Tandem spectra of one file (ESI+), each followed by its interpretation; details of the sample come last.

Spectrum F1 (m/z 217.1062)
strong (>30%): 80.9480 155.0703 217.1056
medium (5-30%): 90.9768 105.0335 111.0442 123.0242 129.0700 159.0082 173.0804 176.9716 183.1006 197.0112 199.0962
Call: Ion formula probably C10H17O5+. This spectrum alone may not be enough to confirm it. It comes off at 4.7 min.

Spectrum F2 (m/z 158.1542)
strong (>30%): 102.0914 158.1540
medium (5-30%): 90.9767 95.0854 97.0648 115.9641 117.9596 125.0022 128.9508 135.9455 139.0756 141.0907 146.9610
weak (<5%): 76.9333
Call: Ion formula probably C9H20NO+. This spectrum alone may not be enough to confirm it. It comes off at 4.8 min.

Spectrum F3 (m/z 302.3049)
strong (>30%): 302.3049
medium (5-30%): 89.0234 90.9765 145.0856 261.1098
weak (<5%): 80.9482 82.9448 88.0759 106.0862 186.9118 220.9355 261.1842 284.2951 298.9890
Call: Ion formula C18H40NO2+; adduct and structure open. It comes off at 5.0 min.

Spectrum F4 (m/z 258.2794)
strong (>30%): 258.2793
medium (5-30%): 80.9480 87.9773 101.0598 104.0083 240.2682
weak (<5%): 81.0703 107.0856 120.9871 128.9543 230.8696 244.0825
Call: Likely formula C16H35NO ([M+H]+, ion C16H36NO+). It comes off at 5.1 min.

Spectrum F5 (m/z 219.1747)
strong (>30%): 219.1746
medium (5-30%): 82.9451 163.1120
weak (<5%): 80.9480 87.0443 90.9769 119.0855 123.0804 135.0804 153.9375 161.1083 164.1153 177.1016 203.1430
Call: Ion formula C15H23O+; adduct and structure open. It comes off at 5.3 min.

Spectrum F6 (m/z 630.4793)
strong (>30%): 89.0598 [C4H9O2+] 133.0860 [C6H13O3+]
medium (5-30%): 80.9482 85.1014 [C6H13+] 132.0637 177.1122 [C8H17O4+] 447.3508
weak (<5%): 87.0440 [C4H7O2+] 256.2103
Call: Ion formula probably C31H68NO11+. It comes off at 5.3 min.
Ranked candidates for C31H64O11 [M+NH4]+: CCCCCCCCCCCOCCOCCOCCOCCOCCOCCOCCOCCOCCOCCO: 0.30 | CCCCCCCCCCOCC(C)OCCOCCOCCOCCOCCOCCOCCOCCOCCO (in silico): 0.04 | not listed: 0.66

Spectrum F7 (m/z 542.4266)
strong (>30%): 89.0598 [C4H9O2+] 133.0860 [C6H13O3+]
medium (5-30%): 85.1013 [C6H13+] 117.0910 [C6H13O2+] 177.1122 [C8H17O4+] 200.9523 371.2286 [C16H35O9+] 525.4016 [C27H57O9+ loss of NH3]
weak (<5%): 87.0444 [C4H7O2+] 243.2307 [C15H31O2+]
Call: [M+NH4]+ of C27H56O9; a weak lead is CCCCCCCCCCCOCCOCCOCCOCCOCCOCCOCCOCCO or something close to it. It comes off at 5.3 min.
Ranked candidates for C27H56O9 [M+NH4]+: CCCCCCCCCCCOCCOCCOCCOCCOCCOCCOCCOCCO: 0.58 | not listed: 0.42

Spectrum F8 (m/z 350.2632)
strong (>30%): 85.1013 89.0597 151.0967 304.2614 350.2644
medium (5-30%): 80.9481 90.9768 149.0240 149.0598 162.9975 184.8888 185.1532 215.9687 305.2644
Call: Small ions: 89.0597 C4H9O2+, 85.1013 C6H13+. Possible markers: 89.0597 (polyethylene glycol unit). It comes off at 5.5 min.

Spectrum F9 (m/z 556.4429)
strong (>30%): 87.0441 [C4H7O2+] 89.0598 [C4H9O2+] 133.0860 [C6H13O3+]
medium (5-30%): 80.9481 85.1013 [C6H13+] 90.9768 117.0907 [C6H13O2+] 158.9645 177.1123 [C8H17O4+] 184.8891 216.9233 226.9514 539.4136 [C28H59O9+ loss of NH3]
weak (<5%): 97.1013 [C7H13+]
Call: [M+NH4]+ of C28H58O9; a weak lead is Octaethylene glycol monododecyl ether, CCCCCCCCCCCCOCCOCCOCCOCCOCCOCCOCCOCCO or something close to it. It comes off at 5.5 min.
Ranked candidates for C28H58O9 [M+NH4]+: Octaethylene glycol monododecyl ether, CCCCCCCCCCCCOCCOCCOCCOCCOCCOCCOCCOCCO: 0.53 | not listed: 0.47

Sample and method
Instrument: Q Exactive
Method: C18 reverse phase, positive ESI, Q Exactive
Run type: blank
Tags: SEED, untargeted metabolomics, fecal
Accession: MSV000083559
